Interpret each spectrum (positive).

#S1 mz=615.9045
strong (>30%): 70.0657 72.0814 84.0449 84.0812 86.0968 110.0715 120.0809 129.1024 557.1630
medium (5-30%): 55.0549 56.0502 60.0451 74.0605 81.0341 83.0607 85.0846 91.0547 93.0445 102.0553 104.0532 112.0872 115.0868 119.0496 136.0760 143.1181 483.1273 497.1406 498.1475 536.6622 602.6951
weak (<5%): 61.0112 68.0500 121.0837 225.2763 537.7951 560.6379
Low-mass fragments fit 136.0760 C8H10NO+, 120.0809 C8H10N+, 115.0868 C5H11N2O+, 112.0872 C5H10N3+, 110.0715 C5H8N3+, 102.0553 C4H8NO2+, 93.0445 C5H5N2+, 91.0547 C7H7+, 86.0968 C5H12N+, 84.0812 C5H10N+, 84.0449 C4H6NO+, 83.0607 C4H7N2+, 81.0341 C5H5O+, 74.0605 C3H8NO+, 72.0814 C4H10N+, 70.0657 C4H8N+, 60.0451 C2H6NO+, 56.0502 C3H6N+, 55.0549 C4H7+. Possible markers: 136.0760 (tyrosine immonium), 120.0809 (phenylalanine immonium), 110.0715 (histidine immonium). Elutes at 358 s.

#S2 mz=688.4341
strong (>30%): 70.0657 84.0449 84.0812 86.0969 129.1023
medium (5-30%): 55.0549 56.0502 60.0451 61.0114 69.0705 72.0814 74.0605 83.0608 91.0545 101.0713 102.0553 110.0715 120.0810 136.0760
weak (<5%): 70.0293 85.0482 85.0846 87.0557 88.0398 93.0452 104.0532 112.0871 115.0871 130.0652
Low-mass fragments fit 136.0760 C8H10NO+, 120.0810 C8H10N+, 110.0715 C5H8N3+, 102.0553 C4H8NO2+, 101.0713 C4H9N2O+, 91.0545 C7H7+, 86.0969 C5H12N+, 84.0812 C5H10N+, 84.0449 C4H6NO+, 83.0608 C4H7N2+, 74.0605 C3H8NO+, 72.0814 C4H10N+, 70.0657 C4H8N+, 69.0705 C5H9+, 60.0451 C2H6NO+, 56.0502 C3H6N+, 55.0549 C4H7+. Possible markers: 120.0810 (phenylalanine immonium), 110.0715 (histidine immonium), 86.0969 (leucine or isoleucine immonium). Elutes at 365 s.

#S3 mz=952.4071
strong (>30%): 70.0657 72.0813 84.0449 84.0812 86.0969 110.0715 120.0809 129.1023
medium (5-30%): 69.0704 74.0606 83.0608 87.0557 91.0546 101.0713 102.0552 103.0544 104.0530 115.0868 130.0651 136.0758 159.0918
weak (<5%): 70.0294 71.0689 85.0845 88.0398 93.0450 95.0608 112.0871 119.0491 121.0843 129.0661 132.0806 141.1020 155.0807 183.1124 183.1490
Low-mass fragments fit 159.0918 C10H11N2+, 130.0651 C9H8N+, 120.0809 C8H10N+, 115.0868 C5H11N2O+, 110.0715 C5H8N3+, 103.0544 C8H7+, 102.0552 C4H8NO2+, 101.0713 C4H9N2O+, 91.0546 C7H7+, 87.0557 C3H7N2O+, 86.0969 C5H12N+, 84.0812 C5H10N+, 84.0449 C4H6NO+, 83.0608 C4H7N2+, 74.0606 C3H8NO+, 72.0813 C4H10N+, 70.0657 C4H8N+, 69.0704 C5H9+. Possible markers: 120.0809 (phenylalanine immonium), 110.0715 (histidine immonium), 86.0969 (leucine or isoleucine immonium). Elutes at 356 s.

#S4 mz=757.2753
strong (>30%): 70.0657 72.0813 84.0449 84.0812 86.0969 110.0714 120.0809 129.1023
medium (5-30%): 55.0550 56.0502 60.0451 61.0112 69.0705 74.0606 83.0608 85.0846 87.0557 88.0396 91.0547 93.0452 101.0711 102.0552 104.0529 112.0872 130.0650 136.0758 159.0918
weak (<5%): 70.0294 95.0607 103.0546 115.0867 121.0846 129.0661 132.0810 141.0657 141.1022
Tentative formulas, best first: C32H45N4O17+ 0.11. Low-mass fragments fit 159.0918 C10H11N2+, 130.0650 C9H8N+, 120.0809 C8H10N+, 112.0872 C5H10N3+, 110.0714 C5H8N3+, 102.0552 C4H8NO2+, 101.0711 C4H9N2O+, 93.0452 C5H5N2+, 91.0547 C7H7+, 88.0396 C3H6NO2+, 87.0557 C3H7N2O+, 86.0969 C5H12N+, 84.0812 C5H10N+, 84.0449 C4H6NO+, 83.0608 C4H7N2+, 74.0606 C3H8NO+, 72.0813 C4H10N+, 70.0657 C4H8N+, 69.0705 C5H9+, 60.0451 C2H6NO+, 56.0502 C3H6N+, 55.0550 C4H7+. Possible markers: 120.0809 (phenylalanine immonium), 110.0714 (histidine immonium), 86.0969 (leucine or isoleucine immonium). Elutes at 364 s.

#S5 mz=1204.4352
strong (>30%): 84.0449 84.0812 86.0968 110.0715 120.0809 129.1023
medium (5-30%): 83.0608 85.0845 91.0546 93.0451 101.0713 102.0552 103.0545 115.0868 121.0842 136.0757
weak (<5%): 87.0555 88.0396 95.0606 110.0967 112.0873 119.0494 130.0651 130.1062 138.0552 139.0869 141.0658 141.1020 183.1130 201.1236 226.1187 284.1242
Low-mass fragments fit 120.0809 C8H10N+, 115.0868 C5H11N2O+, 110.0715 C5H8N3+, 103.0545 C8H7+, 102.0552 C4H8NO2+, 101.0713 C4H9N2O+, 93.0451 C5H5N2+, 91.0546 C7H7+, 86.0968 C5H12N+, 84.0812 C5H10N+, 84.0449 C4H6NO+, 83.0608 C4H7N2+. Possible markers: 120.0809 (phenylalanine immonium), 110.0715 (histidine immonium), 86.0968 (leucine or isoleucine immonium). Elutes at 361 s.

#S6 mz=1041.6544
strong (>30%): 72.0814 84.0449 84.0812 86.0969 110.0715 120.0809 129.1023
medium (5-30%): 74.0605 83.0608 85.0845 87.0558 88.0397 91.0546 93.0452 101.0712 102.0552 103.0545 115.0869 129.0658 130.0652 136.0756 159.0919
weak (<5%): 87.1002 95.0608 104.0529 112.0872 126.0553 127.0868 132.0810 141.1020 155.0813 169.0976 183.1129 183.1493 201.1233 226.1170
Low-mass fragments fit 159.0919 C10H11N2+, 130.0652 C9H8N+, 129.0658 C5H9N2O2+, 120.0809 C8H10N+, 115.0869 C5H11N2O+, 110.0715 C5H8N3+, 103.0545 C8H7+, 102.0552 C4H8NO2+, 101.0712 C4H9N2O+, 93.0452 C5H5N2+, 91.0546 C7H7+, 88.0397 C3H6NO2+, 87.0558 C3H7N2O+, 86.0969 C5H12N+, 84.0812 C5H10N+, 84.0449 C4H6NO+, 83.0608 C4H7N2+, 74.0605 C3H8NO+, 72.0814 C4H10N+. Possible markers: 120.0809 (phenylalanine immonium), 110.0715 (histidine immonium), 86.0969 (leucine or isoleucine immonium). Elutes at 357 s.

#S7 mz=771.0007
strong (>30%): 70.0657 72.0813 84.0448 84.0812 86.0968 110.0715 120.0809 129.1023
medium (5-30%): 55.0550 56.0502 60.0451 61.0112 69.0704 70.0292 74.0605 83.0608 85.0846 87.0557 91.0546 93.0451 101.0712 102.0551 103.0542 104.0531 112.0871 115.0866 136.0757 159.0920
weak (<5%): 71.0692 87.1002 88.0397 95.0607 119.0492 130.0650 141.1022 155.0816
Low-mass fragments fit 159.0920 C10H11N2+, 120.0809 C8H10N+, 115.0866 C5H11N2O+, 112.0871 C5H10N3+, 110.0715 C5H8N3+, 103.0542 C8H7+, 102.0551 C4H8NO2+, 101.0712 C4H9N2O+, 93.0451 C5H5N2+, 91.0546 C7H7+, 87.0557 C3H7N2O+, 86.0968 C5H12N+, 84.0812 C5H10N+, 84.0448 C4H6NO+, 83.0608 C4H7N2+, 74.0605 C3H8NO+, 72.0813 C4H10N+, 70.0657 C4H8N+, 70.0292 C3H4NO+, 69.0704 C5H9+, 60.0451 C2H6NO+, 56.0502 C3H6N+, 55.0550 C4H7+. Possible markers: 120.0809 (phenylalanine immonium), 110.0715 (histidine immonium), 86.0968 (leucine or isoleucine immonium). Elutes at 361 s.

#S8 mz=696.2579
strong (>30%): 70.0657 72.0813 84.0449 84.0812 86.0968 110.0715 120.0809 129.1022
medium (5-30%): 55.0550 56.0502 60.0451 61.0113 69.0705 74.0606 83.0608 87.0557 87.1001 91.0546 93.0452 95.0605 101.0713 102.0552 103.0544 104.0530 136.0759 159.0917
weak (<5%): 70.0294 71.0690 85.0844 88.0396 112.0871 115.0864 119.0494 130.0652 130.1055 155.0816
Low-mass fragments fit 159.0917 C10H11N2+, 120.0809 C8H10N+, 110.0715 C5H8N3+, 103.0544 C8H7+, 102.0552 C4H8NO2+, 101.0713 C4H9N2O+, 95.0605 C5H7N2+, 93.0452 C5H5N2+, 91.0546 C7H7+, 87.0557 C3H7N2O+, 86.0968 C5H12N+, 84.0812 C5H10N+, 84.0449 C4H6NO+, 83.0608 C4H7N2+, 74.0606 C3H8NO+, 72.0813 C4H10N+, 70.0657 C4H8N+, 69.0705 C5H9+, 60.0451 C2H6NO+, 56.0502 C3H6N+, 55.0550 C4H7+. Possible markers: 120.0809 (phenylalanine immonium), 110.0715 (histidine immonium), 86.0968 (leucine or isoleucine immonium). Elutes at 359 s.

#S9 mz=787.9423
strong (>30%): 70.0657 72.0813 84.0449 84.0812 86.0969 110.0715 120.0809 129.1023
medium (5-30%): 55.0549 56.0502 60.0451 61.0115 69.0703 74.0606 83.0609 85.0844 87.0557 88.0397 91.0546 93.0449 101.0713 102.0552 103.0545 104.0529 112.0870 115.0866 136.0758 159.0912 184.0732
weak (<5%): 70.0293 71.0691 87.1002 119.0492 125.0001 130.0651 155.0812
Low-mass fragments fit 120.0809 C8H10N+, 115.0866 C5H11N2O+, 112.0870 C5H10N3+, 110.0715 C5H8N3+, 103.0545 C8H7+, 102.0552 C4H8NO2+, 101.0713 C4H9N2O+, 93.0449 C5H5N2+, 91.0546 C7H7+, 88.0397 C3H6NO2+, 87.0557 C3H7N2O+, 86.0969 C5H12N+, 84.0812 C5H10N+, 84.0449 C4H6NO+, 83.0609 C4H7N2+, 74.0606 C3H8NO+, 72.0813 C4H10N+, 70.0657 C4H8N+, 69.0703 C5H9+, 60.0451 C2H6NO+, 56.0502 C3H6N+, 55.0549 C4H7+. Possible markers: 120.0809 (phenylalanine immonium), 110.0715 (histidine immonium), 84.0812 (lysine or pipecolate immonium). Elutes at 362 s.

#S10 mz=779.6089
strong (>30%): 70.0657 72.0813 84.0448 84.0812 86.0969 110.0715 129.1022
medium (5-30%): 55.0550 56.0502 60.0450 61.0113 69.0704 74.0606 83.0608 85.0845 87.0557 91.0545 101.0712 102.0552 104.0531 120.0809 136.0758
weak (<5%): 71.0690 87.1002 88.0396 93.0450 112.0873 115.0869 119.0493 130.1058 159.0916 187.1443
Low-mass fragments fit 120.0809 C8H10N+, 110.0715 C5H8N3+, 102.0552 C4H8NO2+, 101.0712 C4H9N2O+, 91.0545 C7H7+, 87.0557 C3H7N2O+, 86.0969 C5H12N+, 84.0812 C5H10N+, 84.0448 C4H6NO+, 83.0608 C4H7N2+, 74.0606 C3H8NO+, 72.0813 C4H10N+, 70.0657 C4H8N+, 69.0704 C5H9+, 60.0450 C2H6NO+, 56.0502 C3H6N+, 55.0550 C4H7+. Possible markers: 120.0809 (phenylalanine immonium), 110.0715 (histidine immonium), 86.0969 (leucine or isoleucine immonium). Elutes at 367 s.

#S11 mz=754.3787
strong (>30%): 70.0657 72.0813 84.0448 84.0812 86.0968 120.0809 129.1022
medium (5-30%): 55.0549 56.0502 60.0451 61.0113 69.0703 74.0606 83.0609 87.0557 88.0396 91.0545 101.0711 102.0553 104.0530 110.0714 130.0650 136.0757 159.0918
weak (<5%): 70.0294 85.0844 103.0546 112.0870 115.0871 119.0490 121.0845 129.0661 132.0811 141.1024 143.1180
Low-mass fragments fit 159.0918 C10H11N2+, 130.0650 C9H8N+, 120.0809 C8H10N+, 110.0714 C5H8N3+, 102.0553 C4H8NO2+, 101.0711 C4H9N2O+, 91.0545 C7H7+, 88.0396 C3H6NO2+, 87.0557 C3H7N2O+, 86.0968 C5H12N+, 84.0812 C5H10N+, 84.0448 C4H6NO+, 83.0609 C4H7N2+, 74.0606 C3H8NO+, 72.0813 C4H10N+, 70.0657 C4H8N+, 69.0703 C5H9+, 60.0451 C2H6NO+, 56.0502 C3H6N+, 55.0549 C4H7+. Possible markers: 120.0809 (phenylalanine immonium), 110.0714 (histidine immonium), 86.0968 (leucine or isoleucine immonium). Elutes at 366 s.

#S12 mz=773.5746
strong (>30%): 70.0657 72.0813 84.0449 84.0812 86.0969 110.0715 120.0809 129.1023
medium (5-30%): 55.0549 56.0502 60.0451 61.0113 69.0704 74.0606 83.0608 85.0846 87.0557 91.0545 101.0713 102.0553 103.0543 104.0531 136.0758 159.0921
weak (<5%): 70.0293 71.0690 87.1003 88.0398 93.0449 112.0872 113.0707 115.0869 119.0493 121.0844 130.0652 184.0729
Low-mass fragments fit 159.0921 C10H11N2+, 120.0809 C8H10N+, 110.0715 C5H8N3+, 103.0543 C8H7+, 102.0553 C4H8NO2+, 101.0713 C4H9N2O+, 91.0545 C7H7+, 87.0557 C3H7N2O+, 86.0969 C5H12N+, 84.0812 C5H10N+, 84.0449 C4H6NO+, 83.0608 C4H7N2+, 74.0606 C3H8NO+, 72.0813 C4H10N+, 70.0657 C4H8N+, 69.0704 C5H9+, 60.0451 C2H6NO+, 56.0502 C3H6N+, 55.0549 C4H7+. Possible markers: 120.0809 (phenylalanine immonium), 110.0715 (histidine immonium), 84.0812 (lysine or pipecolate immonium). Elutes at 360 s.

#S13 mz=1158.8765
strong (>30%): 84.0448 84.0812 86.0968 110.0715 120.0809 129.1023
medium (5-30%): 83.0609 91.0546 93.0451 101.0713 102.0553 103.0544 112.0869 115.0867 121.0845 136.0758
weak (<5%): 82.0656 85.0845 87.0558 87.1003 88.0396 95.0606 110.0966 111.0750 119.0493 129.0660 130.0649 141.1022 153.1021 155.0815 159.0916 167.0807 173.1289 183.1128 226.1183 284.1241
Low-mass fragments fit 120.0809 C8H10N+, 115.0867 C5H11N2O+, 112.0869 C5H10N3+, 110.0715 C5H8N3+, 103.0544 C8H7+, 102.0553 C4H8NO2+, 101.0713 C4H9N2O+, 93.0451 C5H5N2+, 91.0546 C7H7+, 86.0968 C5H12N+, 84.0812 C5H10N+, 84.0448 C4H6NO+, 83.0609 C4H7N2+. Possible markers: 120.0809 (phenylalanine immonium), 110.0715 (histidine immonium), 91.0546 (benzyl or tropylium). Elutes at 363 s.

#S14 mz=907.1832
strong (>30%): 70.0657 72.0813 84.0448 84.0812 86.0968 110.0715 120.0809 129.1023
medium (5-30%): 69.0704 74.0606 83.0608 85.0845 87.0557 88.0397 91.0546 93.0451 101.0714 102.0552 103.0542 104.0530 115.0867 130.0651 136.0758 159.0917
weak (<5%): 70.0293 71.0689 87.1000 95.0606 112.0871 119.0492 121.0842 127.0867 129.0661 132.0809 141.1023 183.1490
Low-mass fragments fit 159.0917 C10H11N2+, 130.0651 C9H8N+, 120.0809 C8H10N+, 115.0867 C5H11N2O+, 110.0715 C5H8N3+, 103.0542 C8H7+, 102.0552 C4H8NO2+, 101.0714 C4H9N2O+, 93.0451 C5H5N2+, 91.0546 C7H7+, 88.0397 C3H6NO2+, 87.0557 C3H7N2O+, 86.0968 C5H12N+, 84.0812 C5H10N+, 84.0448 C4H6NO+, 83.0608 C4H7N2+, 74.0606 C3H8NO+, 72.0813 C4H10N+, 70.0657 C4H8N+, 69.0704 C5H9+. Possible markers: 120.0809 (phenylalanine immonium), 110.0715 (histidine immonium), 86.0968 (leucine or isoleucine immonium). Elutes at 356 s.

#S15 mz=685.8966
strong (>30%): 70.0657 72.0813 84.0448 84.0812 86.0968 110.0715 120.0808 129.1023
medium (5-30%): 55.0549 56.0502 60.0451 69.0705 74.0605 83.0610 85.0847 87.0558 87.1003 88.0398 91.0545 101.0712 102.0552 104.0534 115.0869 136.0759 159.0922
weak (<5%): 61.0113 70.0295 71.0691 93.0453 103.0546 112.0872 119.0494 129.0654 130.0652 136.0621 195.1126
Low-mass fragments fit 159.0922 C10H11N2+, 120.0808 C8H10N+, 115.0869 C5H11N2O+, 110.0715 C5H8N3+, 102.0552 C4H8NO2+, 101.0712 C4H9N2O+, 91.0545 C7H7+, 88.0398 C3H6NO2+, 87.0558 C3H7N2O+, 86.0968 C5H12N+, 84.0812 C5H10N+, 84.0448 C4H6NO+, 83.0610 C4H7N2+, 74.0605 C3H8NO+, 72.0813 C4H10N+, 70.0657 C4H8N+, 69.0705 C5H9+, 60.0451 C2H6NO+, 56.0502 C3H6N+, 55.0549 C4H7+. Possible markers: 120.0808 (phenylalanine immonium), 110.0715 (histidine immonium), 86.0968 (leucine or isoleucine immonium). Elutes at 361 s.

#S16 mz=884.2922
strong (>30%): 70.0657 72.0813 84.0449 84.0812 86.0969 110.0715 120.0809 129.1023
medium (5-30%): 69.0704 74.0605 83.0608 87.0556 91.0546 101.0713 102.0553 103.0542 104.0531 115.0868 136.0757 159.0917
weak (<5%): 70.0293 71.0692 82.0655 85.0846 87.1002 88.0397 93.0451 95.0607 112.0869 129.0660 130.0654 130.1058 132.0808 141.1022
Low-mass fragments fit 159.0917 C10H11N2+, 120.0809 C8H10N+, 115.0868 C5H11N2O+, 110.0715 C5H8N3+, 103.0542 C8H7+, 102.0553 C4H8NO2+, 101.0713 C4H9N2O+, 91.0546 C7H7+, 87.0556 C3H7N2O+, 86.0969 C5H12N+, 84.0812 C5H10N+, 84.0449 C4H6NO+, 83.0608 C4H7N2+, 74.0605 C3H8NO+, 72.0813 C4H10N+, 70.0657 C4H8N+, 69.0704 C5H9+. Possible markers: 120.0809 (phenylalanine immonium), 110.0715 (histidine immonium), 86.0969 (leucine or isoleucine immonium). Elutes at 363 s.

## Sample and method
Species: Golden Syrian hamster
Acquired on: Q Exactive Plus
Study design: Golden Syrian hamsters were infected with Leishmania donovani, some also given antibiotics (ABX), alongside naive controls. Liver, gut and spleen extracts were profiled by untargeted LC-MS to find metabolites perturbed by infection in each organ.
Health: infected with Leishmania donovani
Treatment: no antibiotics
Material: liver
Method: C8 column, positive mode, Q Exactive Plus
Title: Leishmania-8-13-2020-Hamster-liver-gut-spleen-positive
